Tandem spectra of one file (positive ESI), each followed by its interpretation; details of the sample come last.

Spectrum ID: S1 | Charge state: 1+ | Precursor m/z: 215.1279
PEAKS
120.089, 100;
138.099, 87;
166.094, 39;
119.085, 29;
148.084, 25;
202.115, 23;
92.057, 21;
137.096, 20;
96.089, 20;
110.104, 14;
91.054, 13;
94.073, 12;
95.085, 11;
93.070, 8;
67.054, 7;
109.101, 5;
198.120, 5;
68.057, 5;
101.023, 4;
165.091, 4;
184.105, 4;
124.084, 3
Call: C11H19O4+; most likely C11H18O4 as [M+H]+. No structure assigned. Much of the strong signal is not assigned to this ion. Retention 6.8 min.

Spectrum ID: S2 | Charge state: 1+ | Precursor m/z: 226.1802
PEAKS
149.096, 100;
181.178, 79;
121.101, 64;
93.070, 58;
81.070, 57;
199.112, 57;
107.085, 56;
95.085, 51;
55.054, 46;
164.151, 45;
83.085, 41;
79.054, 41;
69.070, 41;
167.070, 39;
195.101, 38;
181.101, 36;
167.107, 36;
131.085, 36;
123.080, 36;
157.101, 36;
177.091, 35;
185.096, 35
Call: Ion formula C13H24NO2+; adduct and structure open. A better scan would help confirm this. Retention 6.9 min.
Annotated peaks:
- m/z 55.054 C4H7+
- m/z 69.070 C5H9+
- m/z 79.054 C6H7+
- m/z 81.070 C6H9+
- m/z 83.085 C6H11+
- m/z 93.070 C7H9+
- m/z 95.085 C7H11+
- m/z 107.085 C8H11+
- m/z 121.101 C9H13+
- m/z 123.080 C8H11O+
- m/z 131.085 C10H11+
- m/z 149.096 C10H13O+
- m/z 167.107 C10H15O2+

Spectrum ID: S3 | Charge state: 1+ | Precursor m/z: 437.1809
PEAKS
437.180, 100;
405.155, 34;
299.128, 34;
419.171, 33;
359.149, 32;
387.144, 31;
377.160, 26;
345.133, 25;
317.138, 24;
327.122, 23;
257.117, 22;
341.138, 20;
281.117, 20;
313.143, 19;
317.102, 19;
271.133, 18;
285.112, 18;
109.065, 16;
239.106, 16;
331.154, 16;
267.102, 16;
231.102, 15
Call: C22H29O9+; most likely C22H28O9 as [M+H]+. No structure assigned. Retention 6.9 min.
Annotated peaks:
- m/z 109.065 C7H9O+
- m/z 231.102 C14H15O3+
- m/z 239.106 C16H15O2+
- m/z 257.117 C16H17O3+
- m/z 271.133 C17H19O3+
- m/z 285.112 C17H17O4+
- m/z 299.128 C18H19O4+
- m/z 313.143 C19H21O4+
- m/z 317.102 C17H17O6+
- m/z 317.138 C18H21O5+
- m/z 327.122 C19H19O5+
- m/z 331.154 C19H23O5+
- m/z 341.138 C20H21O5+
- m/z 345.133 C19H21O6+
- m/z 359.149 C20H23O6+
- m/z 377.160 C20H25O7+
- m/z 387.144 C21H23O7+
- m/z 405.155 C21H25O8+
- m/z 437.180 C22H29O9+ precursor

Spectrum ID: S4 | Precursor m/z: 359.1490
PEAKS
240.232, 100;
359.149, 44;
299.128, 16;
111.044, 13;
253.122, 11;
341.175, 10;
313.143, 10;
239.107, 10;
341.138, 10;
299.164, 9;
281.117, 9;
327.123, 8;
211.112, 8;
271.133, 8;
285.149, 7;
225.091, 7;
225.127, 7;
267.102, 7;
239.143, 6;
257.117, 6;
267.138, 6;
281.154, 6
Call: Ion formula C20H23O6+; adduct and structure open. Retention 7.0 min.

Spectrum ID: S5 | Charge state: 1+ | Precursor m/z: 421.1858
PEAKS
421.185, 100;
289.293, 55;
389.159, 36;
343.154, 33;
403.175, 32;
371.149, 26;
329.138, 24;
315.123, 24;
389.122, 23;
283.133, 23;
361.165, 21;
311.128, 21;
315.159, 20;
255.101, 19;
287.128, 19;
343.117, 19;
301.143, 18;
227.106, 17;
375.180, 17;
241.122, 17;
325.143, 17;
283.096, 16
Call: C22H29O8+; most likely C22H28O8 as [M+H]+. No structure assigned. Retention 7.1 min.
Annotated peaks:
- m/z 227.106 C15H15O2+
- m/z 241.122 C16H17O2+
- m/z 255.101 C16H15O3+
- m/z 283.133 C18H19O3+
- m/z 287.128 C17H19O4+
- m/z 301.143 C18H21O4+
- m/z 311.128 C19H19O4+
- m/z 315.123 C18H19O5+
- m/z 315.159 C19H23O4+
- m/z 325.143 C20H21O4+
- m/z 329.138 C19H21O5+
- m/z 343.117 C19H19O6+
- m/z 343.154 C20H23O5+
- m/z 361.165 C20H25O6+
- m/z 371.149 C21H23O6+
- m/z 375.180 C21H27O6+
- m/z 389.159 C21H25O7+
- m/z 403.175 C22H27O7+
- m/z 421.185 C22H29O8+ precursor
Candidates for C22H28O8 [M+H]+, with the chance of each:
- COC(=O)C(CC=O)C1(C)CCC2C(=O)OC(c3ccoc3)CC2(C)C1C(=O)OC (7%)
- COC1=C(OC)C(=O)C2(C)C(C1)CC1OC(=O)CC3C(CO)=C(OC)C(=O)C2C13C (7%)
- something else (86%)

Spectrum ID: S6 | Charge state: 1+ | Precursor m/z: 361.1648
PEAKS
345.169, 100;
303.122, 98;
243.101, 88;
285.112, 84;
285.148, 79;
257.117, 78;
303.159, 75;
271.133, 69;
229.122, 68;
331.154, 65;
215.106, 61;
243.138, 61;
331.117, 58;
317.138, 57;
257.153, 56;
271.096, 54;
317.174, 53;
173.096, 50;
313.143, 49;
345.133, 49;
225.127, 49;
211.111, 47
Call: Ion formula C20H25O6+; adduct and structure open. Retention 7.2 min.
Annotated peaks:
- m/z 173.096 C12H13O+
- m/z 211.111 C15H15O+
- m/z 215.106 C14H15O2+
- m/z 225.127 C16H17O+
- m/z 229.122 C15H17O2+
- m/z 243.101 C15H15O3+
- m/z 243.138 C16H19O2+
- m/z 257.117 C16H17O3+
- m/z 257.153 C17H21O2+
- m/z 271.096 C16H15O4+
- m/z 271.133 C17H19O3+
- m/z 285.112 C17H17O4+
- m/z 285.148 C18H21O3+
- m/z 303.122 C17H19O5+
- m/z 303.159 C18H23O4+
- m/z 313.143 C19H21O4+
- m/z 317.138 C18H21O5+
- m/z 317.174 C19H25O4+
- m/z 331.117 C18H19O6+
- m/z 331.154 C19H23O5+
- m/z 345.133 C19H21O6+

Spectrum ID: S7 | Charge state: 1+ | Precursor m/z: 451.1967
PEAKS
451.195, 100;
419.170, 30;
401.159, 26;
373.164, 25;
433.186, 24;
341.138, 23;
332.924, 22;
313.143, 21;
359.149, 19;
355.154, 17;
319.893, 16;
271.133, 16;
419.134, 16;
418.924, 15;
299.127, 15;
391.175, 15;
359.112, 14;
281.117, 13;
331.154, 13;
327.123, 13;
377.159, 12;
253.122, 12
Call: Best ion formula, uncertain: C23H31O9+. Retention 7.2 min.
Annotated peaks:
- m/z 253.122 C17H17O2+
- m/z 271.133 C17H19O3+
- m/z 299.127 C18H19O4+
- m/z 313.143 C19H21O4+
- m/z 331.154 C19H23O5+
- m/z 341.138 C20H21O5+
- m/z 355.154 C21H23O5+
- m/z 359.149 C20H23O6+
- m/z 373.164 C21H25O6+
- m/z 377.159 C20H25O7+
- m/z 391.175 C21H27O7+
- m/z 401.159 C22H25O7+
- m/z 419.170 C22H27O8+
- m/z 451.195 C23H31O9+ precursor

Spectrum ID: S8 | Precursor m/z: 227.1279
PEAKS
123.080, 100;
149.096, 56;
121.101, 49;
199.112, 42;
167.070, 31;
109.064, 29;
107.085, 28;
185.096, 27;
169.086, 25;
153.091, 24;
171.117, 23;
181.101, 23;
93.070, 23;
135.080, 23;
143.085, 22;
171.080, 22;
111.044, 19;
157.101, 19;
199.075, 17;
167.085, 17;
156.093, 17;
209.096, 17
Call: C12H19O4+; most likely C12H18O4 as [M+H]+. No structure assigned. Retention 7.3 min.
Annotated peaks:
- m/z 93.070 C7H9+
- m/z 107.085 C8H11+
- m/z 109.064 C7H9O+
- m/z 111.044 C6H7O2+
- m/z 121.101 C9H13+
- m/z 123.080 C8H11O+
- m/z 135.080 C9H11O+
- m/z 143.085 C11H11+
- m/z 149.096 C10H13O+
- m/z 153.091 C9H13O2+
- m/z 156.093 C12H12+•
- m/z 167.070 C9H11O3+
- m/z 169.086 C9H13O3+

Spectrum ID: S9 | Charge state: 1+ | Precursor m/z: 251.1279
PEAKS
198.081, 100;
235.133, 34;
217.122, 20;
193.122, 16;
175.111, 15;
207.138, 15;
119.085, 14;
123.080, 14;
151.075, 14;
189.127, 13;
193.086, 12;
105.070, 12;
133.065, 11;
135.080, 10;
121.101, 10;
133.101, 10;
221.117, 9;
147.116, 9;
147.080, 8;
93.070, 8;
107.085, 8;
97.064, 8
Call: Ion formula C14H19O4+; adduct and structure open. Possibly formed in the source. Retention 7.4 min.

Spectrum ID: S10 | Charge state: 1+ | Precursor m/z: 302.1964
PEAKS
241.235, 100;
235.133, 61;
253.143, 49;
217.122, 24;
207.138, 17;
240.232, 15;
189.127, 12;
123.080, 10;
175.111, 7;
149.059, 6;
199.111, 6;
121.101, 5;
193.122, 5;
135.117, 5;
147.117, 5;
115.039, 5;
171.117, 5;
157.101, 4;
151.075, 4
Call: C15H28NO5+; most likely C15H24O5 as [M+NH4]+. No structure assigned. Retention 7.4 min.
Annotated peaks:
- m/z 115.039 C5H7O3+
- m/z 121.101 C9H13+
- m/z 123.080 C8H11O+
- m/z 135.117 C10H15+
- m/z 147.117 C11H15+
- m/z 149.059 C9H9O2+
- m/z 157.101 C12H13+
- m/z 171.117 C13H15+
- m/z 175.111 C12H15O+
- m/z 189.127 C13H17O+
- m/z 193.122 C12H17O2+
- m/z 199.111 C14H15O+
- m/z 207.138 C13H19O2+
- m/z 217.122 C14H17O2+
- m/z 235.133 C14H19O3+
- m/z 253.143 C14H21O4+

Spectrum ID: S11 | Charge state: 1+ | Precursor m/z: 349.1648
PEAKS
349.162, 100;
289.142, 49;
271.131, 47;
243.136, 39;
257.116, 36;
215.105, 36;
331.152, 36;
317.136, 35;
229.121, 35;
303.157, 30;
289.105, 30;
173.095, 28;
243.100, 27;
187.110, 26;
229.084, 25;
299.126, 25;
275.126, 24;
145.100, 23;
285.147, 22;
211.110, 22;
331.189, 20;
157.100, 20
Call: Ion formula C19H25O6+; adduct and structure open. Retention 7.4 min.
Annotated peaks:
- m/z 145.100 C11H13+
- m/z 157.100 C12H13+
- m/z 173.095 C12H13O+
- m/z 187.110 C13H15O+
- m/z 211.110 C15H15O+
- m/z 215.105 C14H15O2+
- m/z 229.084 C14H13O3+
- m/z 229.121 C15H17O2+
- m/z 243.100 C15H15O3+
- m/z 243.136 C16H19O2+
- m/z 349.162 C19H25O6+ precursor

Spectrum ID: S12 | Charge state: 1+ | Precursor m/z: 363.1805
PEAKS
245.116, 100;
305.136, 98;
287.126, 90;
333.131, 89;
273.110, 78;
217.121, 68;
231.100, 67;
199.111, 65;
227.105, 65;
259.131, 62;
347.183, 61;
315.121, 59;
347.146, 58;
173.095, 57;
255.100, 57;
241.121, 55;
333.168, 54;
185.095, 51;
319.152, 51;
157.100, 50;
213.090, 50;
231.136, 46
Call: C20H27O6+; most likely C20H26O6 as [M+H]+. No structure assigned. Retention 7.5 min.

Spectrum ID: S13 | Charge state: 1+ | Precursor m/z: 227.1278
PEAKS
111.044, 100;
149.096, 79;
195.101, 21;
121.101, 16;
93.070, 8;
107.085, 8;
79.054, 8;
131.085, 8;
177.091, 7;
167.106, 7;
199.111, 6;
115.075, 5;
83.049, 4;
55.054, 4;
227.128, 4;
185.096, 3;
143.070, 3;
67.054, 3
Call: C12H19O4+; most likely C12H18O4 as [M+H]+. No structure assigned. Retention 7.5 min.
Annotated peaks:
- m/z 79.054 C6H7+
- m/z 83.049 C5H7O+
- m/z 93.070 C7H9+
- m/z 107.085 C8H11+
- m/z 111.044 C6H7O2+
- m/z 115.075 C6H11O2+
- m/z 121.101 C9H13+
- m/z 131.085 C10H11+
- m/z 149.096 C10H13O+
- m/z 167.106 C10H15O2+
- m/z 177.091 C11H13O2+
- m/z 195.101 C11H15O3+
- m/z 227.128 C12H19O4+ precursor

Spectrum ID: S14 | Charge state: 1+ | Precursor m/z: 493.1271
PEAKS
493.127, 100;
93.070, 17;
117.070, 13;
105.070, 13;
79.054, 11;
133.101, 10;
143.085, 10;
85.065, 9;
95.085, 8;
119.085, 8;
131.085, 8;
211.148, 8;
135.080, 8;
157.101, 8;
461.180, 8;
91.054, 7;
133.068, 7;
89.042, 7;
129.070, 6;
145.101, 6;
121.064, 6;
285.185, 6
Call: Low-mass fragments fit 157.101 C12H13+, 145.101 C11H13+, 143.085 C11H11+, 135.080 C9H11O+, 133.101 C10H13+, 131.085 C10H11+, 129.070 C10H9+, 121.064 C8H9O+, 119.085 C9H11+, 117.070 C9H9+, 105.070 C8H9+, 95.085 C7H11+, 93.070 C7H9+, 91.054 C7H7+, 85.065 C5H9O+, 79.054 C6H7+. Possible markers: 91.054 (benzyl or tropylium). Ranked ion formulas (unconfirmed): C22H25N2O9S+ (score 0.22, explains 95%). Retention 7.6 min.

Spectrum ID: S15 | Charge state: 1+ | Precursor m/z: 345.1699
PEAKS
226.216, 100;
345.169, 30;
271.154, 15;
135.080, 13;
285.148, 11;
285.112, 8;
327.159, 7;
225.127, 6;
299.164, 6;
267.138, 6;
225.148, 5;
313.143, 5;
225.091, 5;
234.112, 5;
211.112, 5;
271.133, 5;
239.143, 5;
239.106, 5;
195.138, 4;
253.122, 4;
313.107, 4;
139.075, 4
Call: Ion formula C20H25O5+; adduct and structure open. Much of the strong signal is not assigned to this ion. Retention 7.7 min.

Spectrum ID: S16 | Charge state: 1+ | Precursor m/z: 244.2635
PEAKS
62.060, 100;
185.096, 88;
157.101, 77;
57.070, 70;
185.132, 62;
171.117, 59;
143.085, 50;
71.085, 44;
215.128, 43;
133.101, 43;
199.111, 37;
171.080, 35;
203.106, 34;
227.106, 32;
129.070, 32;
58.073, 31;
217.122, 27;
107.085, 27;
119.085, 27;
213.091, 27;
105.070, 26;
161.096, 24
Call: C15H34NO+; most likely C15H33NO as [M+H]+. No structure assigned. Much of the strong signal is not assigned to this ion. Retention 7.7 min.

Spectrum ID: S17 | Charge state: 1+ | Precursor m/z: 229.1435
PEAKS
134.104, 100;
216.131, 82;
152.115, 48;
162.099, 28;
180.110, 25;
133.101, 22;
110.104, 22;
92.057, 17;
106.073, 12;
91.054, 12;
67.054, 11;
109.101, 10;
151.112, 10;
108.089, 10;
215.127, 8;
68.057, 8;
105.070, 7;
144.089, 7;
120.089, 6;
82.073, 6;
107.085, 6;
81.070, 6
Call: C12H21O4+; most likely C12H20O4 as [M+H]+. No structure assigned. Much of the strong signal is not assigned to this ion. Retention 7.8 min.

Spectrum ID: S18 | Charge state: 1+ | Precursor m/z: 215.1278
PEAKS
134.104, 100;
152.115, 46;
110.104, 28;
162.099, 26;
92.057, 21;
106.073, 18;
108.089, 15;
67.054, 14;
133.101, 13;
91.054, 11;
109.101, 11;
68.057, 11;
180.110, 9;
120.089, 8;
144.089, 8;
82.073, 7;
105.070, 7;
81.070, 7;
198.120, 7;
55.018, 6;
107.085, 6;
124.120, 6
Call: C11H19O4+; most likely C11H18O4 as [M+H]+. No structure assigned. Much of the strong signal is not assigned to this ion. Retention 7.8 min.

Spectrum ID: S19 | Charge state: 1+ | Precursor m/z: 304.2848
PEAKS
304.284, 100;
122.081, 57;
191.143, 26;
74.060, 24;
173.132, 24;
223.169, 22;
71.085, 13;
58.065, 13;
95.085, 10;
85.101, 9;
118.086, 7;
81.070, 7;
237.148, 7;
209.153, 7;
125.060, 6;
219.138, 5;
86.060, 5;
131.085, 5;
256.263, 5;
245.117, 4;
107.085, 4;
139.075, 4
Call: Best ion formula, uncertain: C17H38NO3+. Retention 7.8 min.
Annotated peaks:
- m/z 58.065 C3H8N+
- m/z 71.085 C5H11+
- m/z 74.060 C3H8NO+
- m/z 81.070 C6H9+
- m/z 85.101 C6H13+
- m/z 86.060 C4H8NO+
- m/z 95.085 C7H11+
- m/z 107.085 C8H11+
- m/z 118.086 C5H12NO2+
- m/z 122.081 C4H12NO3+
- m/z 256.263 C16H34NO+
- m/z 304.284 C17H38NO3+ precursor
Candidates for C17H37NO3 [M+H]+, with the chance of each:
- N,N-bis(2-hydroxyethyl)tridecan-1-amine oxide, CCCCCCCCCCCCC[N+]([O-])(CCO)CCO (48%)
- something else (52%)

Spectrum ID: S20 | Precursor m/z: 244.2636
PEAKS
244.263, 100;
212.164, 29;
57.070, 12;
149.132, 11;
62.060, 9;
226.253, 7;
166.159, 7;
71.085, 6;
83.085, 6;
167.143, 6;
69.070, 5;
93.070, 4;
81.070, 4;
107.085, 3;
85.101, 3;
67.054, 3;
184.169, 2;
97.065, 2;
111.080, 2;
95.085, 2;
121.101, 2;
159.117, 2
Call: C15H34NO+; most likely C15H33NO as [M+H]+. No structure assigned. Retention 7.9 min.

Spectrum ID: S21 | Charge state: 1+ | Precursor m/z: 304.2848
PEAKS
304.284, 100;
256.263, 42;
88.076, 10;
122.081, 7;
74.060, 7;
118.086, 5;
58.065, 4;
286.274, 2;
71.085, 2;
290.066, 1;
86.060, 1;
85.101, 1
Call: [M+H]+ of C17H37NO3; a weak lead is N,N-bis(2-hydroxyethyl)tridecan-1-amine oxide, CCCCCCCCCCCCC[N+]([O-])(CCO)CCO or something close to it. Likely class: Organonitrogen compounds. Retention 8.0 min.
Annotated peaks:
- m/z 58.065 C3H8N+
- m/z 71.085 C5H11+
- m/z 74.060 C3H8NO+
- m/z 88.076 C4H10NO+
- m/z 118.086 C5H12NO2+
- m/z 122.081 C4H12NO3+
- m/z 256.263 C16H34NO+
- m/z 286.274 C17H36NO2+
- m/z 304.284 C17H38NO3+ precursor
Candidates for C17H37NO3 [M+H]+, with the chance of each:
- N,N-bis(2-hydroxyethyl)tridecan-1-amine oxide, CCCCCCCCCCCCC[N+]([O-])(CCO)CCO (55%)
- something else (45%)

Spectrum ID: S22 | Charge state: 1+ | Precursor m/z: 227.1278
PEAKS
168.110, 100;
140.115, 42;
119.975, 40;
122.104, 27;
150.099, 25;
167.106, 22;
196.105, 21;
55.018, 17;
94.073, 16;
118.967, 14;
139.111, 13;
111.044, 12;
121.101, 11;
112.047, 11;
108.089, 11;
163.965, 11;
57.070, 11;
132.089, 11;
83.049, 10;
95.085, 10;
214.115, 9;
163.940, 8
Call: C12H19O4+; most likely C12H18O4 as [M+H]+. No structure assigned. Much of the strong signal is not assigned to this ion. Retention 8.1 min.

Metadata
Instrument: Orbitrap Fusion Lumos
Sample metadata: method: positive mode, MS2, Orbitrap Fusion Lumos; material: marine dissolved organic matter
Project: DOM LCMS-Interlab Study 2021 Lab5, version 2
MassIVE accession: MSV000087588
